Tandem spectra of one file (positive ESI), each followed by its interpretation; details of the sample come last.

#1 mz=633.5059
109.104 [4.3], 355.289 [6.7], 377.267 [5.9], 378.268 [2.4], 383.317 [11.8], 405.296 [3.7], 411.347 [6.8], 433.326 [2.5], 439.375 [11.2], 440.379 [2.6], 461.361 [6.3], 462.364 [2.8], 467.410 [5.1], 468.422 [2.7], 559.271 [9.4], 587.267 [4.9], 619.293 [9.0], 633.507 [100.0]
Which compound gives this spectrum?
Tentative composition C37H70NaO6+. Retention 564 s.

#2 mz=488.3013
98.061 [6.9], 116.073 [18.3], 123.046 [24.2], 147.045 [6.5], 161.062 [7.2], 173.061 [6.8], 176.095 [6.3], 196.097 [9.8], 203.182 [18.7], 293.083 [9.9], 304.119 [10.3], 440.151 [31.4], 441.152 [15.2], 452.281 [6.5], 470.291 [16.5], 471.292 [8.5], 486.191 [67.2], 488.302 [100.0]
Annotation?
Mass differences fit H2O to 470.291. Low-mass fragments fit 116.073 C5H10NO2+. Retention 305 s.

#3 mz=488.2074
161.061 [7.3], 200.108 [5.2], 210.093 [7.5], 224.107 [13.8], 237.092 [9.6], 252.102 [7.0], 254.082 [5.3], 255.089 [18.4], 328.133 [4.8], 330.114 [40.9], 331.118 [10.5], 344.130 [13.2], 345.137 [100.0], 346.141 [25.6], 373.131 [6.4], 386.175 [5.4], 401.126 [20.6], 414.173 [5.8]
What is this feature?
Tentative composition C29H30NO6+. (p = 0.63). Retention 361 s.
Annotated peaks: 161.061: C10H9O2+; 200.108: C13H14NO+; 210.093: C14H12NO+; 224.107: C15H14NO+; 237.092: C16H13O2+; 252.102: C16H14NO2+; 254.082: C15H12NO3+; 255.089: C12H15O6+; 330.114: C21H16NO3+; 344.130: C22H18NO3+; 345.137: C19H21O6+; 414.173: C26H24NO4+ loss of C3H6O2

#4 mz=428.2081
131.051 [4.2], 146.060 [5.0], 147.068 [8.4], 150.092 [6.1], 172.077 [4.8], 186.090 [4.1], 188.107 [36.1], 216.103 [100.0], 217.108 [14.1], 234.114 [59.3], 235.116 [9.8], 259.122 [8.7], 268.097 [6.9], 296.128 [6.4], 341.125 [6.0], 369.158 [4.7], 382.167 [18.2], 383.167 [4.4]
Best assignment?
Ion C24H30NO6+, likely [M+H]+ of C24H29NO6; structure open. (p = 0.73). Retention 357 s.
Annotated peaks: 131.051: C9H7O+; 146.060: C9H8NO+; 147.068: C6H11O4+; 150.092: C9H12NO+; 172.077: C11H10NO+; 188.107: C12H14NO+; 216.103: C13H14NO2+; 234.114: C13H16NO3+; 259.122: C12H19O6+; 268.097: C16H14NO3+; 382.167: C22H24NO5+ loss of C2H6O

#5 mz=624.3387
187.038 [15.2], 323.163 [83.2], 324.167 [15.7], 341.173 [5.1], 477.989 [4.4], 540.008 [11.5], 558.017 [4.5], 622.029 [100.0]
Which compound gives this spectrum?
Tentative composition C32H50NO11+. This spectrum alone may not be enough to confirm it. Retention 446 s.

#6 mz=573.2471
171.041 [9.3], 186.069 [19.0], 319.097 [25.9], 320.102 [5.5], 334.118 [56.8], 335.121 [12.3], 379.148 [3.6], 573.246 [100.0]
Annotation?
Tentative composition C32H38NaO8+. (p = 0.57). Retention 428 s.

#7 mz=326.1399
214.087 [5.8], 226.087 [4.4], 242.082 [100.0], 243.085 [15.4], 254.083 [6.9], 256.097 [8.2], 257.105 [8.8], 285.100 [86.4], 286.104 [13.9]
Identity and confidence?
Ion C19H20NO4+, likely [M+H]+ of C19H19NO4; structure open. (p = 0.70). Retention 301 s.
Annotated peaks: 214.087: C13H12NO2+; 226.087: C14H12NO2+; 242.082: C14H12NO3+ loss of C5H8O; 254.083: C15H12NO3+ loss of C4H8O; 256.097: C15H14NO3+ loss of C4H6O

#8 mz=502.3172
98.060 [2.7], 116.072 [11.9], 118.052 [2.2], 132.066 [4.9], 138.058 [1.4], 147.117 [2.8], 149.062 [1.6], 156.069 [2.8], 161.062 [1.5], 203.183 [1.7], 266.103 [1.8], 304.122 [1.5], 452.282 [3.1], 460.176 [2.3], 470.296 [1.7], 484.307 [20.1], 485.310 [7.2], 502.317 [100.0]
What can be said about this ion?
Mass differences fit H2O to 484.307. Low-mass fragments fit 132.066 C5H10NO3+, 116.072 C5H10NO2+. Retention 324 s.

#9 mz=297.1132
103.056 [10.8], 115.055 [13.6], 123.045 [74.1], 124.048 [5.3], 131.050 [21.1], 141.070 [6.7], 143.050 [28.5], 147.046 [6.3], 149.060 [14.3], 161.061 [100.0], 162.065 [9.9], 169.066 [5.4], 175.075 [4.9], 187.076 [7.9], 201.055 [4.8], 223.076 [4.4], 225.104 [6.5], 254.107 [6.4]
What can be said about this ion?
Ion C18H17O4+, likely [M+H]+ of C18H16O4; structure open. (p = 0.76). Retention 304 s.
Annotated peaks: 103.056: C8H7+; 115.055: C9H7+; 123.045: C7H7O2+; 131.050: C9H7O+; 141.070: C11H9+; 143.050: C10H7O+; 147.046: C9H7O2+; 149.060: C9H9O2+; 161.061: C10H9O2+; 169.066: C12H9O+; 187.076: C12H11O2+; 223.076: C15H11O2+ loss of C3H6O2

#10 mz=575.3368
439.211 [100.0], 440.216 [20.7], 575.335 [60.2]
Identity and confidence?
Tentative composition C34H48NaO6+. (p = 0.76). Retention 531 s.
Annotated peaks: 439.211: C24H32NaO6+; 575.335: C34H48NaO6+ precursor

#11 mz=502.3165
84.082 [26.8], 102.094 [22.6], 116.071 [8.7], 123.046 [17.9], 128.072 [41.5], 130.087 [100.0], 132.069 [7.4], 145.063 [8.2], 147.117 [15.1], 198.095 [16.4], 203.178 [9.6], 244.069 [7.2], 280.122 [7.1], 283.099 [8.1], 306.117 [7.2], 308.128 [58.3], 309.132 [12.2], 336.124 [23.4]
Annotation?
Low-mass fragments fit 116.071 C5H10NO2+, 102.094 C5H12NO+, 84.082 C5H10N+. Often a marker: 84.082 (lysine or pipecolate immonium); isomers are possible. Retention 335 s.

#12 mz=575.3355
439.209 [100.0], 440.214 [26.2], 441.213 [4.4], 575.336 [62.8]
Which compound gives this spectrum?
Tentative composition C34H48NaO6+. (p = 0.76). Retention 534 s.
Annotated peaks: 439.209: C24H32NaO6+; 575.336: C34H48NaO6+ precursor

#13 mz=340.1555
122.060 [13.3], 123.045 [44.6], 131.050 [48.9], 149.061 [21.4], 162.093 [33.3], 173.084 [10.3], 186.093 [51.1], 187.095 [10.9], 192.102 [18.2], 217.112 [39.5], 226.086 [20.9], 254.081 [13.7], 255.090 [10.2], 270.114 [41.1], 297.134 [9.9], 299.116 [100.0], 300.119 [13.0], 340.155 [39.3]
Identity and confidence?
Ion C20H22NO4+, likely [M+H]+ of C20H21NO4; structure open. (p = 0.78). Retention 345 s.
Annotated peaks: 122.060: C7H8NO+; 123.045: C7H7O2+; 131.050: C9H7O+; 149.061: C9H9O2+; 162.093: C10H12NO+; 173.084: C8H13O4+; 186.093: C12H12NO+; 192.102: C11H14NO2+; 226.086: C14H12NO2+; 254.081: C15H12NO3+ loss of C5H10O; 270.114: C16H16NO3+ loss of C4H6O; 340.155: C20H22NO4+ precursor

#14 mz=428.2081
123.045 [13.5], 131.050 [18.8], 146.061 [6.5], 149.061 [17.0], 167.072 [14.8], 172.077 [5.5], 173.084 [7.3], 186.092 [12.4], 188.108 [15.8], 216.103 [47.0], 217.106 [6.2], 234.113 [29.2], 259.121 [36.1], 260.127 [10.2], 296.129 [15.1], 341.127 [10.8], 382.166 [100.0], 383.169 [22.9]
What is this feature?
Ion C24H30NO6+, likely [M+H]+ of C24H29NO6; structure open. (p = 0.79). Retention 359 s.
Annotated peaks: 123.045: C7H7O2+; 131.050: C9H7O+; 146.061: C9H8NO+; 149.061: C9H9O2+; 167.072: C9H11O3+; 172.077: C11H10NO+; 186.092: C12H12NO+; 188.108: C12H14NO+; 216.103: C13H14NO2+; 234.113: C13H16NO3+; 259.121: C12H19O6+; 296.129: C18H18NO3+; 382.166: C22H24NO5+ loss of C2H6O

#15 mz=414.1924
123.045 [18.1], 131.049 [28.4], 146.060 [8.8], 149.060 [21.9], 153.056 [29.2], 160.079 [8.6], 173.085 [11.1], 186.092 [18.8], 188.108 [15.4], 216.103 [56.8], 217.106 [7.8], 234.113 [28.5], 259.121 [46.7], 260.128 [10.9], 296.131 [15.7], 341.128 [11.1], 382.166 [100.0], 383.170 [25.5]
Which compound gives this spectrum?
Ion C23H28NO6+, likely [M+H]+ of C23H27NO6; structure open. (p = 0.83). Retention 343 s.
Annotated peaks: 123.045: C7H7O2+; 131.049: C9H7O+; 146.060: C9H8NO+; 149.060: C9H9O2+; 153.056: C8H9O3+; 186.092: C12H12NO+; 188.108: C12H14NO+; 216.103: C13H14NO2+; 234.113: C13H16NO3+; 259.121: C12H19O6+; 296.131: C18H18NO3+; 382.166: C22H24NO5+ loss of CH4O

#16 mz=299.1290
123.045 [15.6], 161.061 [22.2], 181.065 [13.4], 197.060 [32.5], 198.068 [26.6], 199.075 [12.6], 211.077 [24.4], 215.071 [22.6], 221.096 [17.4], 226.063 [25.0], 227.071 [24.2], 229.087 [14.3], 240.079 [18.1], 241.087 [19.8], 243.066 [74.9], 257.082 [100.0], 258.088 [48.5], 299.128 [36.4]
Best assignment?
Ion C18H19O4+, likely [M+H]+ of C18H18O4; structure open. (p = 0.89). Retention 307 s.
Annotated peaks: 123.045: C7H7O2+; 161.061: C10H9O2+; 181.065: C13H9O+; 197.060: C13H9O2+; 199.075: C13H11O2+; 211.077: C14H11O2+ loss of C4H8O2; 215.071: C13H11O3+ loss of C5H8O; 221.096: C16H13O+ loss of C2H6O3; 227.071: C14H11O3+ loss of C4H8O; 229.087: C14H13O3+ loss of C4H6O; 241.087: C15H13O3+ loss of C3H6O; 243.066: C14H11O4+ loss of C4H8; 257.082: C15H13O4+ loss of C3H6; 299.128: C18H19O4+ precursor

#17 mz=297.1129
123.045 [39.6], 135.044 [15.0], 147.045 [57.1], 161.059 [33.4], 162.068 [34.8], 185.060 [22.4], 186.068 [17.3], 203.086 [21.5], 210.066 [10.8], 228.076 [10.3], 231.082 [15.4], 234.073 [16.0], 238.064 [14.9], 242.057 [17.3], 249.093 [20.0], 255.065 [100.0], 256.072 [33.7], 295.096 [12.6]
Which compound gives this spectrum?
Tentative composition C18H17O4+. (p = 0.85). Retention 298 s.
Annotated peaks: 123.045: C7H7O2+; 147.045: C9H7O2+; 185.060: C12H9O2+; 203.086: C16H11+ loss of C2H6O4; 231.082: C17H11O+ loss of CH6O3; 249.093: C17H13O2+ loss of CH4O2

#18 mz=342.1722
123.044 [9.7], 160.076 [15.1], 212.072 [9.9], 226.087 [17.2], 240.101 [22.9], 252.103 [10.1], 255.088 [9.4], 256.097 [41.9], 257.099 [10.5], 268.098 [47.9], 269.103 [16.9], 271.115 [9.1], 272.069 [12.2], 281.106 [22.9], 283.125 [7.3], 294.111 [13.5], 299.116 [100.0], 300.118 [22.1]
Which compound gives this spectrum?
Tentative composition C20H24NO4+. (p = 0.89). Retention 370 s.
Annotated peaks: 123.044: C7H7O2+; 160.076: C10H10NO+; 212.072: C13H10NO2+; 226.087: C14H12NO2+; 252.103: C16H14NO2+ loss of C4H10O2; 256.097: C15H14NO3+ loss of C5H10O; 268.098: C16H14NO3+ loss of C4H10O; 271.115: C20H15O+ loss of H9NO3

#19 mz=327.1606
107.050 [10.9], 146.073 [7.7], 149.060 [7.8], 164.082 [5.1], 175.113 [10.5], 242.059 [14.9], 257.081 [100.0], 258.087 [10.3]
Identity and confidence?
Ion C20H23O4+, likely [M+H]+ of C20H22O4; structure open. (p = 0.88). Retention 415 s.
Annotated peaks: 107.050: C7H7O+; 149.060: C9H9O2+; 175.113: C12H15O+; 257.081: C15H13O4+ loss of C5H10

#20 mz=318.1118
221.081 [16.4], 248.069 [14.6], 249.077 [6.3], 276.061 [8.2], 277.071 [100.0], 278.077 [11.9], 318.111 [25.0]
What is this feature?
Ion C18H17NNaO3+, likely [M+Na]+ of C18H17NO3; structure open. Another ion of the same compound would help confirm this. (p = 0.89). Retention 340 s.
Annotated peaks: 248.069: C14H11NNaO2+ loss of C4H6O; 318.111: C18H17NNaO3+ precursor

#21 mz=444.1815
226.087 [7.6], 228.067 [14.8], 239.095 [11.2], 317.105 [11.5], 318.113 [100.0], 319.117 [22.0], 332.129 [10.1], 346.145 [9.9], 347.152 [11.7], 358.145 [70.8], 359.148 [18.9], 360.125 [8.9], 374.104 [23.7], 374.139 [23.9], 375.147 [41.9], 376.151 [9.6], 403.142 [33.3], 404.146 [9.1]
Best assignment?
Candidate ion formulas, none certain: C27H26NO5+, score 0.38. Retention 364 s.

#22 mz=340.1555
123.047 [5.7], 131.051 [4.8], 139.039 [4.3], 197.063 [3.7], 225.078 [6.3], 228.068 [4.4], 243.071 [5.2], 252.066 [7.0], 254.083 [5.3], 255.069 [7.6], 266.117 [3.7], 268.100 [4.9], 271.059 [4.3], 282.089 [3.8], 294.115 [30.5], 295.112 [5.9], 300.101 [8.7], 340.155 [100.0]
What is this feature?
Tentative composition C20H22NO4+. A better scan would help confirm this. (p = 0.89). Retention 334 s.
Annotated peaks: 131.051: C9H7O+; 139.039: C7H7O3+; 197.063: C13H9O2+; 228.068: C13H10NO3+; 252.066: C15H10NO3+ loss of C5H12O; 254.083: C15H12NO3+ loss of C5H10O; 255.069: C15H11O4+ loss of C5H11N; 268.100: C16H14NO3+ loss of C4H8O; 294.115: C18H16NO3+ loss of C2H6O; 340.155: C20H22NO4+ precursor

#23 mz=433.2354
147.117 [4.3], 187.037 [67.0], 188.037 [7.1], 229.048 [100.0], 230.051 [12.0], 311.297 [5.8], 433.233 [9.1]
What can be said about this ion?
Candidate ion formulas, none certain: C23H33N2O6+, score 0.21. Retention 490 s.

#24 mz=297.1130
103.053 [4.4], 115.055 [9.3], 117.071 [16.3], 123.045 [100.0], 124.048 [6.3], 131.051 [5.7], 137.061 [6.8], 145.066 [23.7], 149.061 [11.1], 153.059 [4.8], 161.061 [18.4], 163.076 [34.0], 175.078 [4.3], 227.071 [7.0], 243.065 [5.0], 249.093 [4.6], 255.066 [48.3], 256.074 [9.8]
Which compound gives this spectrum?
Ion C18H17O4+, likely [M+H]+ of C18H16O4; structure open. (p = 0.77). Retention 311 s.
Annotated peaks: 115.055: C9H7+; 117.071: C9H9+; 123.045: C7H7O2+; 131.051: C9H7O+; 137.061: C8H9O2+; 145.066: C10H9O+; 149.061: C9H9O2+; 161.061: C10H9O2+; 163.076: C10H11O2+; 175.078: C11H11O2+; 227.071: C14H11O3+ loss of C4H6O; 243.065: C14H11O4+ loss of C4H6; 249.093: C17H13O2+ loss of CH4O2; 255.066: C15H11O4+ loss of C3H6
Chance of each structure for C18H16O4 [M+H]+: 5,6,6a,7-tetrahydrobenzo[a]anthracene-3,4,9,10-tetrol, Oc1cc2c(cc1O)CC1CCc3c(ccc(O)c3O)C1=C2: 10%; something else: 90%

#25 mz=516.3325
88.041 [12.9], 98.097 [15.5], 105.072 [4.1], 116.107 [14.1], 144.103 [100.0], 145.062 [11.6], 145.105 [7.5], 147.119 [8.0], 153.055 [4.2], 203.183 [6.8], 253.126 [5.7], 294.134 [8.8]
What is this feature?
Low-mass fragments fit 147.119 C11H15+, 98.097 C6H12N+, 88.041 C3H6NO2+. Retention 346 s.

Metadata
Source given for the study: food metagenome
Instrument: maXis
Study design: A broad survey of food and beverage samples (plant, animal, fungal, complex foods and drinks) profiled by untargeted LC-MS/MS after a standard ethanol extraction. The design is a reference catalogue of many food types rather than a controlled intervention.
Food category: food_source_plant
Method: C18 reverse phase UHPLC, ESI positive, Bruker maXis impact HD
Material: Betel_nut_leaf
Setting: solid material, frozen
Extract: ethanol-water (19:1)
Data set: GFOP - Food - Beverage - Data set 1
Tags: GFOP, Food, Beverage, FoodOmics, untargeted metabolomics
